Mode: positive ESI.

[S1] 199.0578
199.0578  100 [C7H12NaO5+ precursor],
181.0850  2,
181.0496  12,
167.0335  8,
158.0033  2,
155.1067  6,
153.1388  2,
153.0910  2,
153.0546  7,
139.0391  13 [C7H7O3+],
127.0389  22 [C6H7O3+],
125.0597  5 [C7H9O2+],
125.0026  7,
111.0441  9 [C6H7O2+],
109.0286  6 [C6H5O2+],
106.9920  4,
101.0600  10 [C5H9O2+],
100.0758  7,
99.0440  40 [C5H7O2+],
97.0284  91 [C5H5O2+],
83.0492  4 [C5H7O+],
81.0336  17 [C5H5O+]
Annotation: C7H12NaO5+; most likely C7H12O5 as [M+Na]+. No structure assigned. RT 4.4 min.

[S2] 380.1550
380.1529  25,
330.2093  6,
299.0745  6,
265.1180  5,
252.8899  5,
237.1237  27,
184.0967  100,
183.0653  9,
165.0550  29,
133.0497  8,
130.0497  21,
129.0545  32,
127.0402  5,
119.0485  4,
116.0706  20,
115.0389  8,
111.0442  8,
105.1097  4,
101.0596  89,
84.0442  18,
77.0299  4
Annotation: Small ions: 130.0497 C5H8NO3+, 116.0706 C5H10NO2+, 115.0389 C5H7O3+, 111.0442 C6H7O2+, 84.0442 C4H6NO+. Often a marker: 84.0442 (glutamate or glutamine fragment); isomers are possible. RT 4.6 min.

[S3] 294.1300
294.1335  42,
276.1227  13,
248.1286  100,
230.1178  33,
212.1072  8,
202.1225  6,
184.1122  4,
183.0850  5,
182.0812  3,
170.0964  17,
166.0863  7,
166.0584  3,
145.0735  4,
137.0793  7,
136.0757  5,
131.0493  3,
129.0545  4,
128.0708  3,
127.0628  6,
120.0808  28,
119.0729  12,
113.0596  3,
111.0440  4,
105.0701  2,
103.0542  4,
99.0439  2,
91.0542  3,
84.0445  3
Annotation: Small ions: 170.0964 C12H12N+, 120.0808 C8H10N+. Often a marker: 120.0808 (phenylalanine immonium); isomers are possible. RT 4.7 min.

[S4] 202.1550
202.1550  91 [C9H20N3O2+ precursor],
184.0964  3,
156.1020  2,
142.0862  16 [C7H12NO2+],
130.1226  4,
130.0863  6 [C6H12NO2+],
130.0499  44,
116.0704  2,
112.0869  100 [C5H10N3+],
102.0631  2,
101.0597  3,
84.0445  41 [C4H6NO+]
Annotation: Tentative composition C9H20N3O2+. RT 4.8 min.

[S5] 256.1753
250.9395  3,
239.1489  91 [C10H23O6+],
232.9275  6,
210.0759  4,
196.0599  3,
195.1225  6 [C8H19O5+ (piece *OCCOCCOCCOCCO)],
194.0449  9,
180.0653  5,
177.1120  10 [C8H17O4+ (piece *CCOCCOCCOCCO)],
151.0965  7 [C6H15O4+ (piece *OCCOCCOCCO)],
133.0859  75 [C6H13O3+ (piece *CCOCCOCCO)],
124.0393  32,
89.0598  100 [C4H9O2+ (piece *CCOCCO)]
Annotation: [M+NH4]+ of C10H22O6, probably pentaethylene glycol, OCCOCCOCCOCCOCCO. RT 4.6 min.
Chance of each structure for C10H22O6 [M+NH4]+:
  pentaethylene glycol, OCCOCCOCCOCCOCCO: 89%
  not listed: 11%

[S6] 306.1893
306.1852  6 [C12H29NNaO6+ precursor],
289.0921  4,
271.0812  19,
260.1500  10,
260.1131  4,
184.0427  6,
180.0325  7,
178.0169  6,
158.1177  10 [C8H16NO2+],
146.0446  12,
145.0494  4 [C6H9O4+],
143.0340  21,
134.0270  7,
131.0703  69 [C6H11O3+],
129.0546  9 [C6H9O3+],
127.0390  35 [C6H7O3+],
125.0234  4,
117.0546  15 [C5H9O3+],
113.0597  23 [C6H9O2+],
112.1120  8 [C7H14N+],
111.0441  100 [C6H7O2+],
99.0442  4 [C5H7O2+],
97.0285  7 [C5H5O2+],
95.0490  7 [C6H7O+],
86.0967  6 [C5H12N+],
85.0649  7 [C5H9O+],
85.0285  6 [C4H5O2+],
83.0493  12 [C5H7O+]
Annotation: Tentative composition C12H29NNaO6+. This ion alone may not settle the call. RT 4.4 min.

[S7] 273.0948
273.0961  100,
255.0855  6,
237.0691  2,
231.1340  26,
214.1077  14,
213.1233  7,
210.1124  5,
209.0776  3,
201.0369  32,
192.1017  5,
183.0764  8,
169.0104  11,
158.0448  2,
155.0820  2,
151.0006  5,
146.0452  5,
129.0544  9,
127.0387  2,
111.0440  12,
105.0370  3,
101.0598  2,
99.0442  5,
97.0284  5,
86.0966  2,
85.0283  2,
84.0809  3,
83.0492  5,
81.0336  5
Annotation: Tentative composition C12H17O7+. RT 4.5 min.

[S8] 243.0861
243.0860  54 [C11H15O6+ precursor],
225.0753  6 [C11H13O5+],
211.0428  4,
202.1073  22,
184.0969  12,
183.0645  7 [C9H11O4+],
165.0545  4,
155.0700  13 [C8H11O3+],
137.0596  8 [C8H9O2+],
130.0499  100,
129.0546  37 [C6H9O3+],
127.0753  34 [C7H11O2+],
127.0390  10 [C6H7O3+],
117.0545  4 [C5H9O3+],
115.0390  19 [C5H7O3+],
113.0596  27 [C6H9O2+],
111.0441  47 [C6H7O2+],
109.0647  24 [C7H9O+],
99.0805  14 [C6H11O+],
99.0441  34 [C5H7O2+],
97.0285  12 [C5H5O2+],
95.0491  16 [C6H7O+],
87.0441  6 [C4H7O2+],
85.0650  15 [C5H9O+],
84.0445  51,
83.0493  16 [C5H7O+],
81.0701  19 [C6H9+],
79.0544  4 [C6H7+]
Annotation: The ion is C11H15O6+. A better scan would help confirm this. RT 4.6 min.

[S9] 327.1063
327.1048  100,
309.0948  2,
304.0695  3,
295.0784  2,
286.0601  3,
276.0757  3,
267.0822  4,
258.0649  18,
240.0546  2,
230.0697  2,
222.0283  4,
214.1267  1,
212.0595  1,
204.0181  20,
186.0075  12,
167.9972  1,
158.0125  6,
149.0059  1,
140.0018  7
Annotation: Candidate ion formulas, none certain: C14H16N4NaO4+ (64% of fragment height). RT 4.7 min.

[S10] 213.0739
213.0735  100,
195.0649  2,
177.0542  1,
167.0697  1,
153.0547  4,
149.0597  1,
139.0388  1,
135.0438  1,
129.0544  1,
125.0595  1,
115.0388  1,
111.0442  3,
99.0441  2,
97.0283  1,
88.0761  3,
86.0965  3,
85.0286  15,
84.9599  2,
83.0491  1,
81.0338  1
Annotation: Small ions: 153.0547 C8H9O3+, 85.0286 C4H5O2+. RT 4.5 min.

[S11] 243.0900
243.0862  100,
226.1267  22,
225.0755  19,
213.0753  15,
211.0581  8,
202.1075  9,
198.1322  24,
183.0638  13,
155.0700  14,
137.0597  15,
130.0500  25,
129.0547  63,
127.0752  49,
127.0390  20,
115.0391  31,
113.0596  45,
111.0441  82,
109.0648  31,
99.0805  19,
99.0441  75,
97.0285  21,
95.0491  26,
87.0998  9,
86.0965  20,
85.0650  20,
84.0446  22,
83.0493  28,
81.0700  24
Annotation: Small ions: 111.0441 C6H7O2+, 99.0805 C6H11O+, 99.0441 C5H7O2+, 97.0285 C5H5O2+, 86.0965 C5H12N+, 85.0650 C5H9O+, 84.0446 C4H6NO+, 83.0493 C5H7O+, 81.0700 C6H9+. Often a marker: 86.0965 (leucine or isoleucine immonium), 84.0446 (glutamate or glutamine fragment); isomers are possible. RT 4.5 min.

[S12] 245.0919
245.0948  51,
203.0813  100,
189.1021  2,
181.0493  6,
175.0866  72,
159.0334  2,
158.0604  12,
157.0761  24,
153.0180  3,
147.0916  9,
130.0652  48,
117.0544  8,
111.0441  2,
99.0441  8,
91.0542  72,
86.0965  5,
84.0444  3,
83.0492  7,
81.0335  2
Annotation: Losses from the precursor: C2H2O to 203.0813. Candidate ion formulas, none certain: C13H13N2O3+ (92% of fragment height). Top candidate: [M+H]+ of C13H12N2O3. Assuming C13H13N2O3+: fragment formulas: 203.0813 C11H11N2O2+, 175.0866 C10H11N2O+, 158.0604 C10H8NO+, 157.0761 C10H9N2+, 147.0916 C9H11N2+, 130.0652 C9H8N+, 117.0544 C5H9O3+, 99.0441 C5H7O2+, 91.0542 C7H7+, 83.0492 C5H7O+. RT 4.5 min.

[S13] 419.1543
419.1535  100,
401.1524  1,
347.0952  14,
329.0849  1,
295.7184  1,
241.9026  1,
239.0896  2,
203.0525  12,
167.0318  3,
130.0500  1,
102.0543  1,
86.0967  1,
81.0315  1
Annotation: Losses from the precursor: C6H12O6 to 239.0896. Small ions: 86.0967 C5H12N+. RT 4.4 min.

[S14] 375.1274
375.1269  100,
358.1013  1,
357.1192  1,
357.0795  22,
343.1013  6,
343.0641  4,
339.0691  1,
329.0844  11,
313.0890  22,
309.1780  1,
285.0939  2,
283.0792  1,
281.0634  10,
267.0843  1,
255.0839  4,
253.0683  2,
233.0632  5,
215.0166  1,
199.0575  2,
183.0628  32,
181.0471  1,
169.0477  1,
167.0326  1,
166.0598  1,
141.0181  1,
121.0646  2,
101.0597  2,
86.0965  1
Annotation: Losses from the precursor: CH4O to 343.1013, C2H6O to 329.0844. RT 4.4 min.

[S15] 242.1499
242.1518  3 [C11H20N3O3+ precursor],
225.1235  69 [C11H17N2O3+],
197.1284  100 [C10H17N2O2+],
178.0498  5,
169.1336  5 [C9H17N2O+],
129.0658  36 [C5H9N2O2+],
86.0965  49 [C5H12N+],
84.0445  27 [C4H6NO+]
Annotation: [M+H]+ of C11H19N3O3; a weak lead is CC(C)CC1NC(=O)C(CCC(N)=O)NC1=O or something close to it. RT 4.4 min.
Chance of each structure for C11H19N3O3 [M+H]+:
  CC(C)CC1NC(=O)C(CCC(N)=O)NC1=O: 64%
  3-(5-butan-2-yl-3,6-dioxopiperazin-2-yl)propanamide, CCC(C)C1NC(=O)C(CCC(N)=O)NC1=O (in silico): 3%
  not listed: 33%

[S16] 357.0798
357.0794  100 [C13H18NaO10+ precursor],
309.1823  1,
297.0582  6 [C11H14NaO8+],
253.0705  1 [C12H13O6+],
241.0676  1 [C9H14NaO6+],
240.0978  3,
240.0598  1,
239.0526  5 [C9H12NaO6+],
229.1182  1,
229.0320  13 [C7H10NaO7+],
212.1031  2,
211.1076  2,
197.1290  1,
183.1127  2,
151.0367  11 [C6H8NaO3+],
147.0764  2,
141.0157  5 [C4H6NaO4+],
133.0606  4,
129.0658  4,
118.0862  1,
87.0553  1,
86.0965  1,
84.0445  5
Annotation: C13H18NaO10+; most likely C13H18O10 as [M+Na]+. No structure assigned. RT 4.5 min.

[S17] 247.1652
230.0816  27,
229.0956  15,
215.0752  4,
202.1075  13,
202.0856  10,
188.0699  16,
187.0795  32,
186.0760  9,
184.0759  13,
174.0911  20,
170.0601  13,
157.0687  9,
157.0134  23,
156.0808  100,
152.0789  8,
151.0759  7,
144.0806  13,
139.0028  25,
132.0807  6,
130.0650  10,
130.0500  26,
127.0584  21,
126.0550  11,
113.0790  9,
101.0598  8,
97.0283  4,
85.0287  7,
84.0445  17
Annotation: Losses from the precursor: C2H7N to 202.1075. Small ions: 130.0500 C5H8NO3+, 101.0598 C5H9O2+, 85.0287 C4H5O2+, 84.0445 C4H6NO+. Often a marker: 84.0445 (glutamate or glutamine fragment); isomers are possible. RT 4.6 min.

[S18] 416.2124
237.1335  3,
204.1067  6,
203.1026  10,
163.0601  21 [C6H11O5+],
145.0495  81 [C6H9O4+],
127.0389  41 [C6H7O3+],
109.0284  7 [C6H5O2+],
99.0441  4 [C5H7O2+],
97.0285  23 [C5H5O2+],
91.0389  6 [C3H7O3+],
86.0965  3,
85.0285  100 [C4H5O2+],
81.0336  3
Annotation: [M+NH4]+ of C16H30O11; a weak lead is CCCCOC1OC(CO)C(OC2OC(CO)C(O)C(O)C2O)C(O)C1O or something close to it. RT 4.5 min.
Chance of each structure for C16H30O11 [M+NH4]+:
  CCCCOC1OC(CO)C(OC2OC(CO)C(O)C(O)C2O)C(O)C1O: 34%
  not listed: 66%

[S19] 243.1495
243.1492  23 [C15H19N2O+ precursor],
129.0547  3,
123.0916  24 [C7H11N2+],
121.0648  100 [C8H9O+],
97.0285  4,
93.0700  4 [C7H9+]
Annotation: C15H19N2O+; most likely C15H18N2O as [M+H]+. No structure assigned. RT 4.8 min.

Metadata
Species: Serratia plymuthica
Acquired on: Q-Exactive
Preparation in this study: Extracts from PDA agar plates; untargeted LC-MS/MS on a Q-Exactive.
Medium: PDA agar
Treatment: monoculture
Data set: Fusarium - Serratia Interaction
